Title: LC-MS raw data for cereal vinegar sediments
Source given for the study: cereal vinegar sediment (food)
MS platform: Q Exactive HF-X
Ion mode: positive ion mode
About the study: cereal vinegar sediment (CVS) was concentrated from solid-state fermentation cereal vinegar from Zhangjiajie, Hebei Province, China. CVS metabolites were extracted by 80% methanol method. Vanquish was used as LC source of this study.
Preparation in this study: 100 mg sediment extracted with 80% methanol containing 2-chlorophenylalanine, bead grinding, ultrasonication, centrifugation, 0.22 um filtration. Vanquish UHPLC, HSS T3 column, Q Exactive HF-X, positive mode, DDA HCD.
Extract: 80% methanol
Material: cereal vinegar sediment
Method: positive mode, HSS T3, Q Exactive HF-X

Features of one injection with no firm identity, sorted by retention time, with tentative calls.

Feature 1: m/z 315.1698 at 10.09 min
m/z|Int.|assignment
70.0659|134|C4H8N+
86.0970|56|C5H12N+
95.0131|38|
109.0291|40|C6H5O2+
128.1069|52|C7H14NO+
131.0497|91|C9H7O+
161.0599|86|C10H9O2+
174.1133|112|C8H16NO3+
183.1132|49|C9H15N2O2+
190.1232|999|C12H16NO+
200.1071|71|C13H14NO+
205.0492|44|
215.0709|39|
224.1158|76|
255.0686|41|
258.0587|70|
269.1281|60|
269.1874|154|
287.1760|52|C17H23N2O2+ (loss of CO)
297.0799|46|
297.1238|146|
315.1708|999|C18H23N2O3+ precursor
Annotation: Best ion formula, uncertain: C18H23N2O3+. Confidence 0.84.

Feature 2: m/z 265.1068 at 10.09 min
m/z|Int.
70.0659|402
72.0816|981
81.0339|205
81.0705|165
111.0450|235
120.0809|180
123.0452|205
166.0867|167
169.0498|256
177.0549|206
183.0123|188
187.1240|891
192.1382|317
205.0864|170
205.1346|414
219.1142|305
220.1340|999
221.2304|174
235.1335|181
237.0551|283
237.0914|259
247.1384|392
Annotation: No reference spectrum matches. Formula: undetermined. Neutral losses: C2H4O2 to 205.0864. Small ions: 123.0452 C7H7O2+, 120.0809 C8H10N+, 111.0450 C6H7O2+, 81.0705 C6H9+, 81.0339 C5H5O+, 72.0816 C4H10N+, 70.0659 C4H8N+. Commonly read as 120.0809 (phenylalanine immonium), 70.0659 (proline immonium), though other structures fit.

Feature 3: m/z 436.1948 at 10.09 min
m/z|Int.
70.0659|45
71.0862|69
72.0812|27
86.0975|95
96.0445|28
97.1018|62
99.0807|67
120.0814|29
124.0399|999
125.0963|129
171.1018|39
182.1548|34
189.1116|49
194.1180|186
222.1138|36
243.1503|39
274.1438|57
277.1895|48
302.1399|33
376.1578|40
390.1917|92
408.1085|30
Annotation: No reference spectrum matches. Formula: undetermined. Small ions: 124.0399 C6H6NO2+, 99.0807 C6H11O+, 97.1018 C7H13+, 71.0862 C5H11+.

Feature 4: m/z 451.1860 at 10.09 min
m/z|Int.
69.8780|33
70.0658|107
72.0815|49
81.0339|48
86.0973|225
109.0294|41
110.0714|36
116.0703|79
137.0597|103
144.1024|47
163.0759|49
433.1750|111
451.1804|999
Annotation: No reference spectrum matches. Formula: undetermined. Small ions: 144.1024 C7H14NO2+, 110.0714 C5H8N3+, 109.0294 C6H5O2+, 86.0973 C5H12N+, 81.0339 C5H5O+, 72.0815 C4H10N+, 70.0658 C4H8N+. Commonly read as 110.0714 (histidine immonium), 86.0973 (leucine or isoleucine immonium), 70.0658 (proline immonium), though other structures fit.

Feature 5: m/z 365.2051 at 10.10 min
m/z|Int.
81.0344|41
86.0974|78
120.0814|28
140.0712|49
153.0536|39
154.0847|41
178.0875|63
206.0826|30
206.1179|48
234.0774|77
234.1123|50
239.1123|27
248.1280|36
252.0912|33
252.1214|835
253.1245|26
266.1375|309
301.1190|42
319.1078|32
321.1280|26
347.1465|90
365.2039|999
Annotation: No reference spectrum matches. Formula: undetermined. Small ions: 140.0712 C7H10NO2+, 86.0974 C5H12N+.

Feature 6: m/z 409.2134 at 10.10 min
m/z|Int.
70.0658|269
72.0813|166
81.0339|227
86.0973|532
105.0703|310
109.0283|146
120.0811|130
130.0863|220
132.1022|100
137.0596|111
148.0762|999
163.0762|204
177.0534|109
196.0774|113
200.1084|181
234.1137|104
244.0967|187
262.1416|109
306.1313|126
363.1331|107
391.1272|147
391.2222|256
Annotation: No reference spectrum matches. Formula: undetermined. Small ions: 132.1022 C6H14NO2+, 120.0811 C8H10N+, 105.0703 C8H9+, 86.0973 C5H12N+, 81.0339 C5H5O+, 72.0813 C4H10N+, 70.0658 C4H8N+. Commonly read as 86.0973 (leucine or isoleucine immonium), 70.0658 (proline immonium), though other structures fit.

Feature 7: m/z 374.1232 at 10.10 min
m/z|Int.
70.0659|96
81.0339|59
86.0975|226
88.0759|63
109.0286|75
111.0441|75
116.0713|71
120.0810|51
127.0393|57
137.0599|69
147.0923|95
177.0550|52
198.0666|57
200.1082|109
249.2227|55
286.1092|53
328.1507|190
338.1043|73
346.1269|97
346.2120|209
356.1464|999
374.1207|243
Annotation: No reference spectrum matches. Formula: undetermined. Small ions: 147.0923 C9H11N2+, 127.0393 C6H7O3+, 120.0810 C8H10N+, 116.0713 C5H10NO2+, 109.0286 C6H5O2+, 88.0759 C4H10NO+, 81.0339 C5H5O+, 70.0659 C4H8N+.

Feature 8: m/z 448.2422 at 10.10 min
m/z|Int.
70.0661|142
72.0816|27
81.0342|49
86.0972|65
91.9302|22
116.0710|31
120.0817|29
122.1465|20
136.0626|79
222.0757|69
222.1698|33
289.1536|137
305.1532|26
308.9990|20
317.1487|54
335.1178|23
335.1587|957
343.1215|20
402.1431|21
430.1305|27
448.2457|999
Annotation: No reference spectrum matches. Formula: undetermined. Small ions: 136.0626 C5H6N5+, 86.0972 C5H12N+, 81.0342 C5H5O+, 70.0661 C4H8N+.

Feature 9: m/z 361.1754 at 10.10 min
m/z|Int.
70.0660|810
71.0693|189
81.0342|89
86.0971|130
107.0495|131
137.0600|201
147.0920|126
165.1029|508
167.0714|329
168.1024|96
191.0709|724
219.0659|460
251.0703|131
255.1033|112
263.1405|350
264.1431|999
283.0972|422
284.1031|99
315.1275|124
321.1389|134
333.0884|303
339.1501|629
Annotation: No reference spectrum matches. Formula: undetermined. Small ions: 167.0714 C9H11O3+, 165.1029 C9H13N2O+, 147.0920 C9H11N2+, 107.0495 C7H7O+, 86.0971 C5H12N+, 81.0342 C5H5O+, 70.0660 C4H8N+. Commonly read as 70.0660 (proline immonium), though other structures fit.

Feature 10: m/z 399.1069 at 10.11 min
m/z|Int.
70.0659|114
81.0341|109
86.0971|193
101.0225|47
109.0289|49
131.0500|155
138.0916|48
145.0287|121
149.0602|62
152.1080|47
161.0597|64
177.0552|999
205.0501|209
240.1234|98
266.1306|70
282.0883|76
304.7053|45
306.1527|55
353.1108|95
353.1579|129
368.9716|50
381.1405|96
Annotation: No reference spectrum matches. Formula: undetermined. Small ions: 86.0971 C5H12N+, 81.0341 C5H5O+, 70.0659 C4H8N+. Commonly read as 86.0971 (leucine or isoleucine immonium), though other structures fit.

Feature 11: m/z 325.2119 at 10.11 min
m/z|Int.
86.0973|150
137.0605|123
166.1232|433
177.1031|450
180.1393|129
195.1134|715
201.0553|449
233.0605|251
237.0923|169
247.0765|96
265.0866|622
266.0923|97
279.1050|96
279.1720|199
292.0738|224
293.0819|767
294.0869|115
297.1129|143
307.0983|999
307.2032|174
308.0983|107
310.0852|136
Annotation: Best ion formula, uncertain: C17H29N2O4+. Another ion of the same compound would help confirm this. Much of the strong signal is not assigned to this ion.

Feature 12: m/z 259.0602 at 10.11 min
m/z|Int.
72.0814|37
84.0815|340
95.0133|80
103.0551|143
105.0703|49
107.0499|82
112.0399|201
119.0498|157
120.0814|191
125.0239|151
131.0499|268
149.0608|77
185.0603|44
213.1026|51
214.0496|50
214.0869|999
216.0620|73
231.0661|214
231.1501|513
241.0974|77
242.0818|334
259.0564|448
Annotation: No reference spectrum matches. Formula: undetermined. Neutral losses: CO to 231.0661. Small ions: 125.0239 C6H5O3+, 112.0399 C5H6NO2+, 107.0499 C7H7O+, 103.0551 C8H7+, 95.0133 C5H3O2+, 84.0815 C5H10N+. Commonly read as 84.0815 (lysine or pipecolate immonium), though other structures fit.

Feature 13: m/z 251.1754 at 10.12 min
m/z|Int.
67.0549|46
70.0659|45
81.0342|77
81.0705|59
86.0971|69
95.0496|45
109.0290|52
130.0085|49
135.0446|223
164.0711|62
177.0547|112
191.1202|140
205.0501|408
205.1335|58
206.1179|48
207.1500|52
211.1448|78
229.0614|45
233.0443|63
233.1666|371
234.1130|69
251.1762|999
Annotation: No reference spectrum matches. Formula: undetermined. Neutral losses: H2O to 233.1666, C2H7N to 206.1179, C2H6O to 205.1335. Small ions: 109.0290 C6H5O2+, 95.0496 C6H7O+, 86.0971 C5H12N+, 81.0705 C6H9+, 81.0342 C5H5O+, 70.0659 C4H8N+, 67.0549 C5H7+. Commonly read as 86.0971 (leucine or isoleucine immonium), though other structures fit.

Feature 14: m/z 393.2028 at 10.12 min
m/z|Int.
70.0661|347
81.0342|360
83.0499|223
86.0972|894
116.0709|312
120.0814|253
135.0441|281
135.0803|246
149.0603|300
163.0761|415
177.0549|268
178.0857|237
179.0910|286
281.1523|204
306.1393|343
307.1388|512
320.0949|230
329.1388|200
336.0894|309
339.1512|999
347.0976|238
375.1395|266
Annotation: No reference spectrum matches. Formula: undetermined. Small ions: 120.0814 C8H10N+, 116.0709 C5H10NO2+, 86.0972 C5H12N+, 83.0499 C5H7O+, 81.0342 C5H5O+, 70.0661 C4H8N+. Commonly read as 120.0814 (phenylalanine immonium), 86.0972 (leucine or isoleucine immonium), 70.0661 (proline immonium), though other structures fit.

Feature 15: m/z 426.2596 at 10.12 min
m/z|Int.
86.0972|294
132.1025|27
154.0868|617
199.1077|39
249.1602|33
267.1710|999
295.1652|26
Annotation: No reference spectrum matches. Candidate ion formulas, none certain: C21H36N3O6+ (82% of fragment height). Top candidate: [M+H]+ of C21H35N3O6. If C21H36N3O6+: main product ions: 267.1710 C14H23N2O3+, 154.0868 C8H12NO2+, 86.0972 C5H12N+.

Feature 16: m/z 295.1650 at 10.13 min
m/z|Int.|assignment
67.0551|67|C5H7+
71.0864|64|C5H11+
81.0708|71|C6H9+
83.0860|62|C6H11+
86.0972|294|C5H12N+
93.0704|85|C7H9+
99.0812|61|C6H11O+
107.0863|57|C8H11+
109.1016|63|C8H13+
111.0812|61|C7H11O+
135.1174|57|C10H15+
149.0845|158|C9H11NO+•
150.0917|78|C9H12NO+
151.1125|64|C10H15O+
154.0868|694|C8H12NO2+
165.1282|76|C11H17O+
168.1023|165|C9H14NO2+
249.1274|88|
254.1393|999|C13H20NO4+ (loss of C2H3N)
255.1433|58|
267.1724|114|C14H23N2O3+ (loss of CO)
277.2172|212|
Annotation: Best ion formula, uncertain: C15H23N2O4+. Confidence 0.56.

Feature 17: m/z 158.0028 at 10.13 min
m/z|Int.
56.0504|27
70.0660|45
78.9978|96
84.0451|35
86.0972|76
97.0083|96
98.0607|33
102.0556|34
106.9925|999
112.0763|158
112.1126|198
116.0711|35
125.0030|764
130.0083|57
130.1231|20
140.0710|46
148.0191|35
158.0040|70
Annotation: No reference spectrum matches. Formula: undetermined.

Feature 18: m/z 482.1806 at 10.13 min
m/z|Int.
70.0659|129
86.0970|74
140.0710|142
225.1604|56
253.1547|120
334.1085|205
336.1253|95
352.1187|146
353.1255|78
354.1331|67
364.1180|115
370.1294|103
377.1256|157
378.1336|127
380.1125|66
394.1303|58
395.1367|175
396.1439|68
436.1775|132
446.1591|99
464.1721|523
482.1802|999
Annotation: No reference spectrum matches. Formula: undetermined. Neutral losses: H2O to 464.1721, CH2O2 to 436.1775, C6H10O4 to 336.1253. Small ions: 140.0710 C7H10NO2+, 86.0970 C5H12N+, 70.0659 C4H8N+. Commonly read as 70.0659 (proline immonium), though other structures fit.

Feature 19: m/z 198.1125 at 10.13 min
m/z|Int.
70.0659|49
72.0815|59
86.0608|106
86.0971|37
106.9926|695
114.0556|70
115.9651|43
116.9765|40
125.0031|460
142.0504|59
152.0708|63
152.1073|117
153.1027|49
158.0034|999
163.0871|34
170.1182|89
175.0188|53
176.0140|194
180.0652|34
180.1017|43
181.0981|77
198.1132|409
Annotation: Best ion formula, uncertain: C10H16NO3+. This spectrum alone may not be enough to confirm it.

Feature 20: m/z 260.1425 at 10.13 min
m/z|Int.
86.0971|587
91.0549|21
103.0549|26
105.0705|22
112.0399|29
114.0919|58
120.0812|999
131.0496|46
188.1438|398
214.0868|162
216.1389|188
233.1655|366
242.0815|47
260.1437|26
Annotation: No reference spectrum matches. Candidate ion formulas, none certain: C19H18N+ (51% of fragment height). Small ions: 120.0812 C8H10N+, 114.0919 C6H12NO+, 86.0971 C5H12N+. Commonly read as 120.0812 (phenylalanine immonium), 86.0971 (leucine or isoleucine immonium), though other structures fit.

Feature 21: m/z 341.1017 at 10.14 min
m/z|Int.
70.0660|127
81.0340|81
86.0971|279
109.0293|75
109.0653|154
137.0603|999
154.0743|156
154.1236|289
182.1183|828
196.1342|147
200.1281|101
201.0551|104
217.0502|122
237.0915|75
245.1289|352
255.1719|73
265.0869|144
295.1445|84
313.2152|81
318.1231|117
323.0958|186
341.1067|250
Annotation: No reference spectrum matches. Formula: undetermined. Small ions: 154.1236 C9H16NO+, 109.0653 C7H9O+, 109.0293 C6H5O2+, 86.0971 C5H12N+, 81.0340 C5H5O+, 70.0660 C4H8N+. Commonly read as 86.0971 (leucine or isoleucine immonium), though other structures fit.

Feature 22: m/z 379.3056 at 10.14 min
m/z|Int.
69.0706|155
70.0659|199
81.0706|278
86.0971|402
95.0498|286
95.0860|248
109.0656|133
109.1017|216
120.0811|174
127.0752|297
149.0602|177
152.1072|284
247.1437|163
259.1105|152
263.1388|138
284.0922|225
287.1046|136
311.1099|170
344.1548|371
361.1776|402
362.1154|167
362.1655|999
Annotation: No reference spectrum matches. Formula: undetermined. Small ions: 120.0811 C8H10N+, 109.1017 C8H13+, 109.0656 C7H9O+, 95.0860 C7H11+, 95.0498 C6H7O+, 86.0971 C5H12N+, 81.0706 C6H9+, 70.0659 C4H8N+, 69.0706 C5H9+. Commonly read as 120.0811 (phenylalanine immonium), 86.0971 (leucine or isoleucine immonium), 70.0659 (proline immonium), though other structures fit.
